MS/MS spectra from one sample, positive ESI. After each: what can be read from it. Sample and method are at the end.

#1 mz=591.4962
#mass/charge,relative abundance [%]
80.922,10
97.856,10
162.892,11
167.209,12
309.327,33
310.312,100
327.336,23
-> Ion formula C35H68NaO5+; adduct and structure open. Another ion of the same compound would help confirm this. Some main peaks are unassigned, so the spectrum may be mixed. Retention 443 s.

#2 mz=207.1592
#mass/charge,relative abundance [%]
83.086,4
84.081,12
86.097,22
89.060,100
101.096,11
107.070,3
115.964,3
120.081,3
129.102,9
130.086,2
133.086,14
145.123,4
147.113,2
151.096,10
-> Neutral losses: C4H8 to 151.096. Fragments with one fitting formula: 133.086 C6H13O3+, 101.096 C6H13O+, 89.060 C4H9O2+, 86.097 C5H12N+, 84.081 C5H10N+. Possible markers: 89.060 (polyethylene glycol unit), 86.097 (leucine or isoleucine immonium). Retention 161 s.

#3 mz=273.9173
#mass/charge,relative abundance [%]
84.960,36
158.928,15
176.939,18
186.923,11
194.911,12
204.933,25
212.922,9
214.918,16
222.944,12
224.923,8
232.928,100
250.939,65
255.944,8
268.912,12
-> Reads as inorganic or metal-containing ion. Retention 472 s.

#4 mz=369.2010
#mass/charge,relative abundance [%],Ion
84.081,6,C5H10N+
86.096,5,C5H12N+
120.081,16,C8H10N+
129.102,5,C6H13N2O+
133.061,6,C4H9N2O3+
196.094,100,C8H15NNaO3+
-> Ion formula probably C16H30N2NaO6+. Another ion of the same compound would help confirm this. Retention 117 s.

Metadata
Sample origin: Bacillus subtilis
Mass spectrometer: Q Exactive
Preparation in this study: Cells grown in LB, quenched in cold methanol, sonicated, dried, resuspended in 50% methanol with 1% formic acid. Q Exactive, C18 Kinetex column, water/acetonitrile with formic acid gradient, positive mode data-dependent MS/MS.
Project: Bacillus-Fungus interaction IV
